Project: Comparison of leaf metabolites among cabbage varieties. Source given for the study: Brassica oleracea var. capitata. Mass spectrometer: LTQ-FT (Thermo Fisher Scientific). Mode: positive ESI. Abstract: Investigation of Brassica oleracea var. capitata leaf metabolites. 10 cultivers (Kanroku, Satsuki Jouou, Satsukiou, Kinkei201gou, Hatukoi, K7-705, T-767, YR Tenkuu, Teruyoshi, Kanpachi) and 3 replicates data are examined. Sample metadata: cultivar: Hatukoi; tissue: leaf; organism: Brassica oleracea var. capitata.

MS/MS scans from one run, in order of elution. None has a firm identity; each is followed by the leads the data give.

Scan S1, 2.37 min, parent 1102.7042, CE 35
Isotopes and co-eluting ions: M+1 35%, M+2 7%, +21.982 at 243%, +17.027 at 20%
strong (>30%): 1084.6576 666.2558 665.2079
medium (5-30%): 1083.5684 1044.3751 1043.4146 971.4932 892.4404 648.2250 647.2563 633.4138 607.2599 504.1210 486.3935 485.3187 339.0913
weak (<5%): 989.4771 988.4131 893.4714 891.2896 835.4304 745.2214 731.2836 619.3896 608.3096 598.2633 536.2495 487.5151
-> [M+H]+ of C60H92N8O11; a weak lead is Aureobasidin A, CCC(C)C1NC(=O)C2CCCN2C(=O)C(Cc2ccccc2)N(C)C(=O)C(Cc2ccccc2)NC(=O)C(C(C)C)N(C)C(=O)C(C(C)CC)OC(=O)C(C(C)(C)O)N(C)C(=O)C(CC(C)C)NC(=O)C(C(C)C)N(C)C1=O or something close to it. What was isolated is the M+1 isotope of that ion.

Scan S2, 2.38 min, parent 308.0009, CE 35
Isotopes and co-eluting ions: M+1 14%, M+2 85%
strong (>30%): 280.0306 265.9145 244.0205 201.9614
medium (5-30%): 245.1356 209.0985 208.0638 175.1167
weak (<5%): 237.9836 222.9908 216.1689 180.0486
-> Likely inorganic or metal-containing ion. This scan alone may not settle the call.

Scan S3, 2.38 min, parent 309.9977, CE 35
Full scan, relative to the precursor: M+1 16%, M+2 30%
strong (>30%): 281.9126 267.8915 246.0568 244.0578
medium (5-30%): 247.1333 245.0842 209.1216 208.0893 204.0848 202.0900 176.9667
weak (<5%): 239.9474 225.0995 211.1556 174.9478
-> Likely inorganic or metal-containing ion. This scan alone may not settle the call.

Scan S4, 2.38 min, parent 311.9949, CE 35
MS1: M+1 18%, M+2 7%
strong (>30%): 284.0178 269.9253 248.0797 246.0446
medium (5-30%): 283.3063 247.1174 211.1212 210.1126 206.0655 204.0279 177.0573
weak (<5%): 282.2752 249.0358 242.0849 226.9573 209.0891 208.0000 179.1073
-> Likely inorganic or metal-containing ion. This scan alone may not settle the call.

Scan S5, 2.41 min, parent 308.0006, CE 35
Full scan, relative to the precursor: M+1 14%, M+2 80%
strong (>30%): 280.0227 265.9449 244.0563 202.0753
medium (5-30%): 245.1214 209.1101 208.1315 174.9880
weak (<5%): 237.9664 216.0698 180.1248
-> Likely inorganic or metal-containing ion. This scan alone may not settle the call.

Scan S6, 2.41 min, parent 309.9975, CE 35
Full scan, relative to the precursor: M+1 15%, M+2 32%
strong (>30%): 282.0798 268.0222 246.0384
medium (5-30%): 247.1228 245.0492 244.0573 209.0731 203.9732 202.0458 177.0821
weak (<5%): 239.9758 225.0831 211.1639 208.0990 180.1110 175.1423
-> Likely inorganic or metal-containing ion. This scan alone may not settle the call.

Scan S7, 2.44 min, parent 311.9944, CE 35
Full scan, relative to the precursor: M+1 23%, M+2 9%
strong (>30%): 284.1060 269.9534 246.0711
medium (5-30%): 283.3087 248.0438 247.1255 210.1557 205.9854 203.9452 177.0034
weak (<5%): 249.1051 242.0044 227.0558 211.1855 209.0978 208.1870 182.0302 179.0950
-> Likely inorganic or metal-containing ion. This scan alone may not settle the call.

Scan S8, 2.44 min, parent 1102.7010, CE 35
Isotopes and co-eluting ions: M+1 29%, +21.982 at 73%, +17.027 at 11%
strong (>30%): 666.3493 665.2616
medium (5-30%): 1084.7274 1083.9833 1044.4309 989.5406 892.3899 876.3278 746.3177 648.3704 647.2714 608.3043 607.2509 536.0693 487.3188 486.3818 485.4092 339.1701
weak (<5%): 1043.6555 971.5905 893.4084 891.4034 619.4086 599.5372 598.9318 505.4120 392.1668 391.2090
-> [M+H]+ of C60H92N8O11; a weak lead is Aureobasidin A, CCC(C)C1NC(=O)C2CCCN2C(=O)C(Cc2ccccc2)N(C)C(=O)C(Cc2ccccc2)NC(=O)C(C(C)C)N(C)C(=O)C(C(C)CC)OC(=O)C(C(C)(C)O)N(C)C(=O)C(CC(C)C)NC(=O)C(C(C)C)N(C)C1=O or something close to it. What was isolated is the M+1 isotope of that ion.
